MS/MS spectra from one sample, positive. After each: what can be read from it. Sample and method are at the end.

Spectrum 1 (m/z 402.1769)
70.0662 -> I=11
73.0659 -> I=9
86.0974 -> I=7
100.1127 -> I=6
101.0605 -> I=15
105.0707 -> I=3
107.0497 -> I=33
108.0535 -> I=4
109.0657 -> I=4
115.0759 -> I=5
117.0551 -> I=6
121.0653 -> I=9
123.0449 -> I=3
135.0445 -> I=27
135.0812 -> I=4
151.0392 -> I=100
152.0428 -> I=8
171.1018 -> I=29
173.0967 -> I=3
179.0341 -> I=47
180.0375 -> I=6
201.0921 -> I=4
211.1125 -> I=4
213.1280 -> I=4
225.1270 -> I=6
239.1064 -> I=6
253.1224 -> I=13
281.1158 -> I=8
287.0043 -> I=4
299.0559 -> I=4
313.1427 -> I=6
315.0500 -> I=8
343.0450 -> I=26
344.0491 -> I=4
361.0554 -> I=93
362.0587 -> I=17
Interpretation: Small ions: 121.0653 C8H9O+, 117.0551 C5H9O3+, 115.0759 C6H11O2+, 107.0497 C7H7O+, 101.0605 C5H9O2+, 100.1127 C6H14N+, 86.0974 C5H12N+. Elutes at 5.8 min.

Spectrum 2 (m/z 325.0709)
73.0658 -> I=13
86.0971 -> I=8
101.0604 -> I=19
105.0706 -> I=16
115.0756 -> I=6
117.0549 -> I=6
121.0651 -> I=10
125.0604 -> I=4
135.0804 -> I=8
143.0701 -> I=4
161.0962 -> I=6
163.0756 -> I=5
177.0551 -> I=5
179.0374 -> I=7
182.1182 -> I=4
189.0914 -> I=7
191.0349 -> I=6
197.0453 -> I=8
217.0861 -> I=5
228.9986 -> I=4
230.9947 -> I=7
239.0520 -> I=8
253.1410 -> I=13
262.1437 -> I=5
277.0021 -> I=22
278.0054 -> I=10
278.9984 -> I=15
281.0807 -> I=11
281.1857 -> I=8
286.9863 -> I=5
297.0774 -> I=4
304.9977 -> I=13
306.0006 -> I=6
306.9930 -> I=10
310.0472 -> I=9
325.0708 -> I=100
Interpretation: Losses from the precursor: CO to 297.0774. Small ions: 125.0604 C7H9O2+, 121.0651 C8H9O+, 117.0549 C5H9O3+, 115.0756 C6H11O2+, 105.0706 C8H9+, 101.0604 C5H9O2+, 86.0971 C5H12N+. Elutes at 5.8 min.

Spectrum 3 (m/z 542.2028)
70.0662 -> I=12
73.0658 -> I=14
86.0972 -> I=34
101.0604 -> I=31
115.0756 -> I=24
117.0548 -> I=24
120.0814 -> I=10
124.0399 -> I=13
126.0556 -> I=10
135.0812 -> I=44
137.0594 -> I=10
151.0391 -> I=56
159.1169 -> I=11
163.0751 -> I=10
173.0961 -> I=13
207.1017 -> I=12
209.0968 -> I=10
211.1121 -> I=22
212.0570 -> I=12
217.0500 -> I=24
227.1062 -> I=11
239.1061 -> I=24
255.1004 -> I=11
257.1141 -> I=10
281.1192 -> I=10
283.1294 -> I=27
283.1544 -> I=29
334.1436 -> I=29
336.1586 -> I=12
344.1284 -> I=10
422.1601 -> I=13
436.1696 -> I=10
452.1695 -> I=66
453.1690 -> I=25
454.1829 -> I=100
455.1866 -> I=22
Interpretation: Small ions: 159.1169 C12H15+, 135.0812 C9H11O+, 126.0556 C6H8NO2+, 124.0399 C6H6NO2+, 120.0814 C8H10N+, 117.0548 C5H9O3+, 115.0756 C6H11O2+, 101.0604 C5H9O2+, 86.0972 C5H12N+. Elutes at 5.8 min.

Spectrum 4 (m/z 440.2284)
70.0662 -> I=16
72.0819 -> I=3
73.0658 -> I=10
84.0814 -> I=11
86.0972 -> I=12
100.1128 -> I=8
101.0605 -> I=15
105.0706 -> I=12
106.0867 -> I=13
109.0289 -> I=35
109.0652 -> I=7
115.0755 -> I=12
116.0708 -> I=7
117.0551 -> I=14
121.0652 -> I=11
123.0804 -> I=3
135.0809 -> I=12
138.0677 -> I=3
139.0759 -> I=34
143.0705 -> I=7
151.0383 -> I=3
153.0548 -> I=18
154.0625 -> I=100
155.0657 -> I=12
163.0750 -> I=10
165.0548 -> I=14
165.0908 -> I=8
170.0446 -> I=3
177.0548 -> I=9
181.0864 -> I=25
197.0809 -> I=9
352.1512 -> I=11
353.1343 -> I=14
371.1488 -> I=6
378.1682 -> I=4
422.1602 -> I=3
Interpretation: Small ions: 135.0809 C9H11O+, 121.0652 C8H9O+, 117.0551 C5H9O3+, 116.0708 C5H10NO2+, 115.0755 C6H11O2+, 109.0652 C7H9O+, 109.0289 C6H5O2+, 106.0867 C4H12NO2+, 105.0706 C8H9+, 101.0605 C5H9O2+, 100.1128 C6H14N+, 86.0972 C5H12N+, 84.0814 C5H10N+, 73.0658 C4H9O+. Candidate ion formulas, none certain: C22H34NO8+, score 0.44. Elutes at 5.7 min.

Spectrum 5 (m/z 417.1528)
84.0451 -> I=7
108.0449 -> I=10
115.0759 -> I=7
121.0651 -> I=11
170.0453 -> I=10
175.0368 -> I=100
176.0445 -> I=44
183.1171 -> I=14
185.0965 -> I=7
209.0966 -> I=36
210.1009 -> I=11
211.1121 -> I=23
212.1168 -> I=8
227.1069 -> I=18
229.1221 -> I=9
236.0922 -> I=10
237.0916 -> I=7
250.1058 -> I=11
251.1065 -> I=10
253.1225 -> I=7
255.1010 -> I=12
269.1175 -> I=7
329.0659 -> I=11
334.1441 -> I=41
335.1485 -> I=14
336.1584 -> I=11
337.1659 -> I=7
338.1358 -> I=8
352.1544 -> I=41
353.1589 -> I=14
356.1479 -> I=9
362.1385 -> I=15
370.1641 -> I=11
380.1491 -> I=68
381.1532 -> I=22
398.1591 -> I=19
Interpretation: Likely formula C20H26O8 ([M+Na]+, ion C20H26NaO8+). A better scan would help confirm this. Elutes at 5.8 min.
Annotated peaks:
  115.0759 = C6H11O2+
  121.0651 = C8H9O+
  175.0368 = C8H8NaO3+
  176.0445 = C8H9NaO3+•
  183.1171 = C14H15+
  185.0965 = C13H13O+
  209.0966 = C15H13O+
  211.1121 = C15H15O+
  227.1069 = C15H15O2+
  251.1065 = C17H15O2+
  253.1225 = C17H17O2+
  255.1010 = C14H16NaO3+
  269.1175 = C17H17O3+
  336.1584 = C18H24O6+•
  337.1659 = C18H25O6+ loss of C2HNaO2
  352.1544 = C18H24O7+•
  362.1385 = C19H22O7+•
  380.1491 = C19H24O8+•

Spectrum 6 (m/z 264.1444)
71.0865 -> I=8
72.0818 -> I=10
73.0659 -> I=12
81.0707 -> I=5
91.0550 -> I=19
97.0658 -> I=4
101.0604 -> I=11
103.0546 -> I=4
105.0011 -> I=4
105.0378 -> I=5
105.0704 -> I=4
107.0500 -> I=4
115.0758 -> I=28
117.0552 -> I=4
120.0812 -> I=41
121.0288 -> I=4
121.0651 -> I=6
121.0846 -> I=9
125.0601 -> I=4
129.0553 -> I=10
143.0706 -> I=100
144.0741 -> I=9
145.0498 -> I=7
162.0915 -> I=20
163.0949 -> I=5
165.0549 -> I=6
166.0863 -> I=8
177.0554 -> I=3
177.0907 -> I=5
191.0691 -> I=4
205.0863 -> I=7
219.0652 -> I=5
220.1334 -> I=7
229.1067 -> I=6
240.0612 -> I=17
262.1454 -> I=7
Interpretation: Ion formula probably C11H22NO6+. Elutes at 5.8 min.
Annotated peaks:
  71.0865 = C5H11+
  73.0659 = C4H9O+
  81.0707 = C6H9+
  91.0550 = C7H7+
  97.0658 = C6H9O+
  101.0604 = C5H9O2+
  103.0546 = C8H7+
  115.0758 = C6H11O2+
  121.0288 = C7H5O2+
  121.0651 = C8H9O+
  125.0601 = C7H9O2+
  129.0553 = C6H9O3+
  143.0706 = C7H11O3+
  145.0498 = C6H9O4+
  162.0915 = C10H12NO+
  165.0549 = C9H9O3+ loss of C2H13NO3
  166.0863 = C9H12NO2+ loss of C2H10O4

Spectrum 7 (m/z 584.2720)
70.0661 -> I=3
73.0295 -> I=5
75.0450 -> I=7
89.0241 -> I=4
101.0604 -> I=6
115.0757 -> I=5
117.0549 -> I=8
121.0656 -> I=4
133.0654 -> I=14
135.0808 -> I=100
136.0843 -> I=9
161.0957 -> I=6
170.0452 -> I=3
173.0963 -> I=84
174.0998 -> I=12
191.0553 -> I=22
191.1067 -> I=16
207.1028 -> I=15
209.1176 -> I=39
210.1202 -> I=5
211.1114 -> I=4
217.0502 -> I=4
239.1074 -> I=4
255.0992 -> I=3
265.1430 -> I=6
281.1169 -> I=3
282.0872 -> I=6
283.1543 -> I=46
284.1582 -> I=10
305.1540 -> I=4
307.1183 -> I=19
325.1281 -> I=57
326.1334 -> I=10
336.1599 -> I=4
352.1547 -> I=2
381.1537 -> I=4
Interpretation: Small ions: 135.0808 C9H11O+, 117.0549 C5H9O3+, 101.0604 C5H9O2+, 75.0450 C3H7O2+. Elutes at 5.8 min.

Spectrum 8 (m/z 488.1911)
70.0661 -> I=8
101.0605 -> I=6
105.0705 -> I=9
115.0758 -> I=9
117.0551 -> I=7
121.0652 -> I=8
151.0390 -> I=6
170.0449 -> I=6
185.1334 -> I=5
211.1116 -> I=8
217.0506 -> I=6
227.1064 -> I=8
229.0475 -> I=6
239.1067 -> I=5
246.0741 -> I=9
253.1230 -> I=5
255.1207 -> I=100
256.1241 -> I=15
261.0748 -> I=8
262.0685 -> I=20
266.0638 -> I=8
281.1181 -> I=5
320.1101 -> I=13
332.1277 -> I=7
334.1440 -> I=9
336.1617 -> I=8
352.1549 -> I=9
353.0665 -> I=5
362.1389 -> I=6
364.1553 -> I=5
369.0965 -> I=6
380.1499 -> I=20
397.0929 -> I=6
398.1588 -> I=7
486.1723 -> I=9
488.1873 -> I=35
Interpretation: Small ions: 121.0652 C8H9O+, 117.0551 C5H9O3+, 115.0758 C6H11O2+, 105.0705 C8H9+, 101.0605 C5H9O2+, 70.0661 C4H8N+. Elutes at 5.8 min.

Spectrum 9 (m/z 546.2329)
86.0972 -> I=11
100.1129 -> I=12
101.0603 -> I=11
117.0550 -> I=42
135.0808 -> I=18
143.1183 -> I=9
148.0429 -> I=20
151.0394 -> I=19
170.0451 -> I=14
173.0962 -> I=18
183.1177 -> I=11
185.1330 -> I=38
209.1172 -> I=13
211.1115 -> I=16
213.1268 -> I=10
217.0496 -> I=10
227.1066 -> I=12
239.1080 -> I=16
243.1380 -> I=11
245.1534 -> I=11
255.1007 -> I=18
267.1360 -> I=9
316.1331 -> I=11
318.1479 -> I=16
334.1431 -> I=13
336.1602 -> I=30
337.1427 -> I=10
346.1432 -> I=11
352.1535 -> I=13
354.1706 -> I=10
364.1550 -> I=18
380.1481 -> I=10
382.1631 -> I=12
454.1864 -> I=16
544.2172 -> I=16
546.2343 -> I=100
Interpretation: Ion formula probably C28H36NO10+. Elutes at 5.8 min.
Annotated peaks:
  86.0972 = C5H12N+
  100.1129 = C6H14N+
  101.0603 = C5H9O2+
  117.0550 = C5H9O3+
  135.0808 = C9H11O+
  151.0394 = C8H7O3+
  170.0451 = C7H8NO4+
  173.0962 = C12H13O+
  183.1177 = C14H15+
  185.1330 = C14H17+
  209.1172 = C12H17O3+
  217.0496 = C12H9O4+
  227.1066 = C15H15O2+
  239.1080 = C16H15O2+
  243.1380 = C16H19O2+
  318.1479 = C18H22O5+•
  334.1431 = C18H22O6+•
  336.1602 = C21H22NO3+
  346.1432 = C19H22O6+•
  352.1535 = C18H24O7+•
  354.1706 = C21H24NO4+
  364.1550 = C22H22NO4+
  380.1481 = C19H24O8+•
  382.1631 = C19H26O8+•
  454.1864 = C25H28NO7+ loss of C3H8O3
  546.2343 = C28H36NO10+ precursor

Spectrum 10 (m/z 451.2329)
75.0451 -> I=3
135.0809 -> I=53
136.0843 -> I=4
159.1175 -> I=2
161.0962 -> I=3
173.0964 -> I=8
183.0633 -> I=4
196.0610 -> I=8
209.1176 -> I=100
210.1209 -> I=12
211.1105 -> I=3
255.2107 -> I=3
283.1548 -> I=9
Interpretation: [M+H]+ of C24H34O8, probably CC(C)(c1ccc(OCC(O)CO)cc1)c1ccc(OCC(O)COCC(O)CO)cc1. Elutes at 5.8 min.
Candidates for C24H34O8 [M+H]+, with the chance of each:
  CC(C)(c1ccc(OCC(O)CO)cc1)c1ccc(OCC(O)COCC(O)CO)cc1: 78%
  none of these: 22%
Annotated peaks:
  135.0809 = C9H11O+
  173.0964 = C12H13O+
  209.1176 = C12H17O3+ (piece *C(C)(C)c1ccc(OCC(O)CO)cc1)
  283.1548 = C15H23O5+ (piece *C(C)(C)c1ccc(OCC(O)COCC(O)CO)cc1)

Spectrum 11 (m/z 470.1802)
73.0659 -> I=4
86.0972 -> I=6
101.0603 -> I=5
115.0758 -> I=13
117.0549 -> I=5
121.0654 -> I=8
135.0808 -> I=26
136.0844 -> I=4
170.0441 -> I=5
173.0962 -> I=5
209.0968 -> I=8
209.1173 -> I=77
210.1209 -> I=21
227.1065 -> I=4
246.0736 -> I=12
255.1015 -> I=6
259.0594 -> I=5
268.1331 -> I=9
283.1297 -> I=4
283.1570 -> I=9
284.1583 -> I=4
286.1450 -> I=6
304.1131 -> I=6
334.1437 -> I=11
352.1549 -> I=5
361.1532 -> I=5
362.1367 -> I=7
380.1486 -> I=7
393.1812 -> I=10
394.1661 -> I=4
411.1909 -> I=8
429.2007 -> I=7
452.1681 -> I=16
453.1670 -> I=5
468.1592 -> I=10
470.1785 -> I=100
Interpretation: Small ions: 135.0808 C9H11O+, 121.0654 C8H9O+, 117.0549 C5H9O3+, 115.0758 C6H11O2+, 101.0603 C5H9O2+, 86.0972 C5H12N+. Candidate ion formulas, none certain: C23H29NNaO8+, score 0.29; C20H33KNO9+, score 0.13. Elutes at 5.8 min.

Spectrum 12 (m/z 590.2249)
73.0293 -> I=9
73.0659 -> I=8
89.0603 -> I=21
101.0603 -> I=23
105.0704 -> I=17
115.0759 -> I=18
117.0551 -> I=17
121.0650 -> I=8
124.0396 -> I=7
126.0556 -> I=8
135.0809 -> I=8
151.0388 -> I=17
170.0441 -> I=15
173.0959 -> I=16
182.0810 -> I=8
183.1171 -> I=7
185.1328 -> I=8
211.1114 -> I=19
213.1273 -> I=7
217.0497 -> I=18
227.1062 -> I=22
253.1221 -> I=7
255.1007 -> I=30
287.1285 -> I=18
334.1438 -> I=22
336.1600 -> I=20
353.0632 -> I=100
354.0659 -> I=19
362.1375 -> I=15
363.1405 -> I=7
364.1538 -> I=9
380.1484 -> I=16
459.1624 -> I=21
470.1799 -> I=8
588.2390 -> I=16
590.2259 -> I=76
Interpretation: Small ions: 135.0809 C9H11O+, 126.0556 C6H8NO2+, 124.0396 C6H6NO2+, 121.0650 C8H9O+, 117.0551 C5H9O3+, 115.0759 C6H11O2+, 105.0704 C8H9+, 101.0603 C5H9O2+, 89.0603 C4H9O2+, 73.0293 C3H5O2+. Elutes at 5.8 min.

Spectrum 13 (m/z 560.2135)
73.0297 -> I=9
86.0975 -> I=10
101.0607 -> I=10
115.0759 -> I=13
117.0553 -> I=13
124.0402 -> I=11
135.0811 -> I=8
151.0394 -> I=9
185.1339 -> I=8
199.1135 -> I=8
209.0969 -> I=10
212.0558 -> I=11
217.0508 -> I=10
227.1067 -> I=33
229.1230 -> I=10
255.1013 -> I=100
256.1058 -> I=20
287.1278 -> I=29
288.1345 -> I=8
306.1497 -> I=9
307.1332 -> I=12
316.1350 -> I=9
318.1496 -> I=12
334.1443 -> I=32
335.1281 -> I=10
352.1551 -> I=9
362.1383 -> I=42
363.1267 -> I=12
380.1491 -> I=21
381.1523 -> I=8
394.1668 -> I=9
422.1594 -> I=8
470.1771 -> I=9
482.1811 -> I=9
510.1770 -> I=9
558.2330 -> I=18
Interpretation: Small ions: 135.0811 C9H11O+, 124.0402 C6H6NO2+, 117.0553 C5H9O3+, 115.0759 C6H11O2+, 101.0607 C5H9O2+. Elutes at 5.7 min.

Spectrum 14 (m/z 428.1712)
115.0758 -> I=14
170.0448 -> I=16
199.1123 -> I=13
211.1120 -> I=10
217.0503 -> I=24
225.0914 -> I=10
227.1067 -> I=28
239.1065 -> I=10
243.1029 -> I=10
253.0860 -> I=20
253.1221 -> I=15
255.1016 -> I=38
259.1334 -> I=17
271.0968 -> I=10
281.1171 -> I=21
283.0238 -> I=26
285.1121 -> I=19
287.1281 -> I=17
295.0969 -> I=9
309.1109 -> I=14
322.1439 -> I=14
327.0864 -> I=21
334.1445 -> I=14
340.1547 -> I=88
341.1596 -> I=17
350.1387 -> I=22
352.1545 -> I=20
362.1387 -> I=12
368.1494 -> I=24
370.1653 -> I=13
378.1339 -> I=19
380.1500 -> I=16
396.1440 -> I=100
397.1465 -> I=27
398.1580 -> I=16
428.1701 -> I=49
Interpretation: Likely metal adduct ion. Elutes at 5.7 min.

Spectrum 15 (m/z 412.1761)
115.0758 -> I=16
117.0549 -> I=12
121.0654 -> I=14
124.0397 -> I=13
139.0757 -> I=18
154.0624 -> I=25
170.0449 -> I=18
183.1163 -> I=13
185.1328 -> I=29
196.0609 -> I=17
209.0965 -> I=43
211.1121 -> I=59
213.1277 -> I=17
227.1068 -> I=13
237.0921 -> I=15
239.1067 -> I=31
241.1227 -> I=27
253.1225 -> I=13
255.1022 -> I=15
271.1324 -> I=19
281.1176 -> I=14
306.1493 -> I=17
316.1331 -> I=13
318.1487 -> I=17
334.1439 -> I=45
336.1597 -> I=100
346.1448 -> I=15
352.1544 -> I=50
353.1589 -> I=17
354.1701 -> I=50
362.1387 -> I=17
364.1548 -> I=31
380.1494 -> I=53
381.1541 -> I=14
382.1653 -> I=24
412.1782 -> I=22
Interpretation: Likely metal adduct ion. Elutes at 5.8 min.

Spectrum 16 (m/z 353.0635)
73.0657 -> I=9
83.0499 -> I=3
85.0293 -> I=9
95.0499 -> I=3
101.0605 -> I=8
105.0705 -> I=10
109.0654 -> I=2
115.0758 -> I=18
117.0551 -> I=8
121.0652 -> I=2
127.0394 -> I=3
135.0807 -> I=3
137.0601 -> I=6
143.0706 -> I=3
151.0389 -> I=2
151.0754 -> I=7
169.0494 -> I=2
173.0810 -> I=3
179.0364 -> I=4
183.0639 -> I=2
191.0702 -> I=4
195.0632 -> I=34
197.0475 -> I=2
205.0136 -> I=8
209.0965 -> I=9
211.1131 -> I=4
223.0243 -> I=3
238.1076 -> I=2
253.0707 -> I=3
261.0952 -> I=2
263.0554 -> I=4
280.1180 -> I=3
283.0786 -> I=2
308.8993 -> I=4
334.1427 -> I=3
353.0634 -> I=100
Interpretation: Small ions: 143.0706 C7H11O3+, 127.0394 C6H7O3+, 121.0652 C8H9O+, 117.0551 C5H9O3+, 115.0758 C6H11O2+, 109.0654 C7H9O+, 105.0705 C8H9+, 101.0605 C5H9O2+, 95.0499 C6H7O+, 85.0293 C4H5O2+, 83.0499 C5H7O+, 73.0657 C4H9O+. Candidate ion formulas, none certain: C17H14NaO7+, score 0.17. Elutes at 5.8 min.

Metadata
Sample origin: Fusarium fujikuroi
Instrument: Q Exactive
Medium: low-nitrogen ICI medium (6 mM NH4NO3)
Material: culture extract
Treatment: conditioned medium of R. solanacearum ΔrmyA mutant (no ralsolamycin)
Data set: Fusarium
Repository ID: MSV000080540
